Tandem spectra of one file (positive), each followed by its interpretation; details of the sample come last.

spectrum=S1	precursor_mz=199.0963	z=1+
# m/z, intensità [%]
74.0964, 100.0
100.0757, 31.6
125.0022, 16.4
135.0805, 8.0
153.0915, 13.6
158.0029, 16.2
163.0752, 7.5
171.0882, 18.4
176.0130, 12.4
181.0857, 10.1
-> Losses from the precursor: H2O to 181.0857, CH2O2 to 153.0915. Tentative composition C10H15O4+. Some main peaks are unassigned, so the spectrum may be mixed. It comes off at 8.1 min.

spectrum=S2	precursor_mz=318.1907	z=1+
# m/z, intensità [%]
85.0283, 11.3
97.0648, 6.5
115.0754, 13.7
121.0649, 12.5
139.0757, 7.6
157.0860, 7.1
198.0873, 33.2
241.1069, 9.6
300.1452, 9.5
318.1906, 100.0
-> C15H28NO6+; most likely C15H27NO6 as [M+H]+. No structure assigned. A better scan would help confirm this. It comes off at 8.0 min.

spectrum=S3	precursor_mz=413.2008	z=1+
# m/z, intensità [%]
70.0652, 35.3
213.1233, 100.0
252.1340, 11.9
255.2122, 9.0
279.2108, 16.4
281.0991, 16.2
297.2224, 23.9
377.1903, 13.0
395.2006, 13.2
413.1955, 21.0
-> Low-mass fragments fit 70.0652 C4H8N+. Commonly read as 70.0652 (proline immonium), though other structures fit. No formula scored well. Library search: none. It comes off at 8.0 min.

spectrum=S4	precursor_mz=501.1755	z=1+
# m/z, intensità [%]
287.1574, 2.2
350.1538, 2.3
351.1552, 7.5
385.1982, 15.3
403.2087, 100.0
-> Tentative composition C21H34NaO10S+. It comes off at 8.0 min.

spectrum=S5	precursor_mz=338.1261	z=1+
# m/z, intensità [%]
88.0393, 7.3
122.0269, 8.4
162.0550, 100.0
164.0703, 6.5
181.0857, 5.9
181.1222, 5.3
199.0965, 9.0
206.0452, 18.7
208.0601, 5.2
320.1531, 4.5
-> Low-mass fragments fit 88.0393 C3H6NO2+. Ranked ion formulas (unconfirmed): C13H24NO7S+, score 0.69. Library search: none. It comes off at 8.1 min.

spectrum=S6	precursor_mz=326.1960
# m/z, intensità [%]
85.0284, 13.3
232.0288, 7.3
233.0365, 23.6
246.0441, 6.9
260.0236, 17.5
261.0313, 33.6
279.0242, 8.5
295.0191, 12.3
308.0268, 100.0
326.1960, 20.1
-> Ion formula C17H28NO5+; adduct and structure open. A better scan would help confirm this. It comes off at 8.2 min.

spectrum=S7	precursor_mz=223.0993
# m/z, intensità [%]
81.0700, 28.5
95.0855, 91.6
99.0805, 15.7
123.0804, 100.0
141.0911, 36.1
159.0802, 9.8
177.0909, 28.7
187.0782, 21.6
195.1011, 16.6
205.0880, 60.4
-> Losses from the precursor: H2O to 205.0880, 2 H2O to 187.0782. Tentative composition C9H19O4S+. This spectrum alone may not be enough to confirm it. It comes off at 8.1 min.
Ranked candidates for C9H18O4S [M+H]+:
- C[S+]([O-])CCC(O)CCCCC(=O)O (in silico): 0.10
- C[S+]([O-])CCCCCC(O)CC(=O)O (in silico): 0.03
- not listed: 0.87

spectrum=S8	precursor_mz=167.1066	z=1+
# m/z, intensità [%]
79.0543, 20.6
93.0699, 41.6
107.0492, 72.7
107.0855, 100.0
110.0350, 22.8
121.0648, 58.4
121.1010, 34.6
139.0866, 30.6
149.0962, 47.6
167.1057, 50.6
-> Losses from the precursor: H2O to 149.0962, CH2O2 to 121.1010, C2H6O to 121.0648, C2H4O2 to 107.0855. C10H15O2+; most likely C10H14O2 as [M+H]+. No structure assigned. It comes off at 8.1 min.

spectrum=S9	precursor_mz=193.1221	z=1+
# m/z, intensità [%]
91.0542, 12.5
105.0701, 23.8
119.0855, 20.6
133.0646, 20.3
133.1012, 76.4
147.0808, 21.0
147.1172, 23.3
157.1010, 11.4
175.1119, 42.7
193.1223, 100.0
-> Losses from the precursor: H2O to 175.1119, CH2O2 to 147.1172, C2H6O to 147.0808, C2H4O2 to 133.1012. Assigned ions: 175.1119 C12H15O+, 133.1012 C10H13+. Likely Jasmonic acid, CCC=CCC1C(=O)CCC1CC(=O)O or a close isomer (C12H18O3, [M+H-H2O]+). It comes off at 8.2 min.
Ranked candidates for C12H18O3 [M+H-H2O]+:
- Jasmonic acid, CCC=CCC1C(=O)CCC1CC(=O)O: 0.22
- not listed: 0.78

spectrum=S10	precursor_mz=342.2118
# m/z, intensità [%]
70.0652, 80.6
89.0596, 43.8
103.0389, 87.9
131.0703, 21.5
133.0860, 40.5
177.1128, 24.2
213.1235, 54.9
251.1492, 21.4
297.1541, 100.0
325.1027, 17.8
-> Losses from the precursor: C2H7N to 297.1541, C3H9NO2 to 251.1492. Fragments: 297.1541 C12H25O8+, 103.0389 C4H7O3+, 89.0596 C4H9O2+. Tentative composition C14H32NO8+. It comes off at 8.1 min.

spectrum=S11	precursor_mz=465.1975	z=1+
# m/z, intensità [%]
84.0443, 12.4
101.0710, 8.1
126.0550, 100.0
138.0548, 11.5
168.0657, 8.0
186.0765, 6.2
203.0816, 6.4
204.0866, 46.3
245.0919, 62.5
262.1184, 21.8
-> Losses from the precursor: C8H13NO5 to 262.1184. Low-mass fragments fit 168.0657 C8H10NO3+, 138.0548 C7H8NO2+, 126.0550 C6H8NO2+, 101.0710 C4H9N2O+, 84.0443 C4H6NO+. Ranked ion formulas (unconfirmed): C21H29N4O8+, score 0.48. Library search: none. It comes off at 8.0 min.

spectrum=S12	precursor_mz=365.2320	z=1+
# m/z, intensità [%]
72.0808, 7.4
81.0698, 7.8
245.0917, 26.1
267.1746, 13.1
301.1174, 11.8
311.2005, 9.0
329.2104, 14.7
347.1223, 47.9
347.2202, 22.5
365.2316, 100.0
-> Losses from the precursor: 2 H2O to 329.2104, 3 H2O to 311.2005. Low-mass fragments fit 81.0698 C6H9+, 72.0808 C4H10N+. No formula scored well. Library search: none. It comes off at 8.0 min.

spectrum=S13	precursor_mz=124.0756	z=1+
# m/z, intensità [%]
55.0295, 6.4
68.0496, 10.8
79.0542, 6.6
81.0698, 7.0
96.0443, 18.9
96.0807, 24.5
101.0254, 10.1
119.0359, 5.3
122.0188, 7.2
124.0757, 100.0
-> Losses from the precursor: CO to 96.0807, C2H4 to 96.0443, HNCO to 81.0698, CH3NO to 79.0542. Low-mass fragments fit 96.0807 C6H10N+, 96.0443 C5H6NO+, 81.0698 C6H9+, 79.0542 C6H7+, 68.0496 C4H6N+, 55.0295 C2H3N2+. Ranked ion formulas (unconfirmed): C7H10NO+, score 0.39. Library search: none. It comes off at 8.2 min.

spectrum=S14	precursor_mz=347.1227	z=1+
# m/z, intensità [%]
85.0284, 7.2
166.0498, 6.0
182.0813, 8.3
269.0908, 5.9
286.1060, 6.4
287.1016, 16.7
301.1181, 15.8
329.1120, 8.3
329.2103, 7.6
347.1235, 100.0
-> Losses from the precursor: H2O to 329.1120, CH2O2 to 301.1181, C2H4O2 to 287.1016. C17H19N2O6+; most likely C17H18N2O6 as [M+H]+. No structure assigned. A better scan would help confirm this. It comes off at 8.1 min.

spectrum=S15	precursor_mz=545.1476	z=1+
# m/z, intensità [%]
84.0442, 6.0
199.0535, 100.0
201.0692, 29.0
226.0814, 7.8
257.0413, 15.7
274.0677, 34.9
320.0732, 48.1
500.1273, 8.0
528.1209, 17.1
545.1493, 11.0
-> Losses from the precursor: NH3 to 528.1209. Low-mass fragments fit 84.0442 C4H6NO+. Ranked ion formulas (unconfirmed): C28H25N4O6S+, score 0.20. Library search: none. It comes off at 8.0 min.

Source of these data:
Organism or sample type: Homo sapiens
Method: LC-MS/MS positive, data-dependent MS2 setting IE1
Material: meconium
Title: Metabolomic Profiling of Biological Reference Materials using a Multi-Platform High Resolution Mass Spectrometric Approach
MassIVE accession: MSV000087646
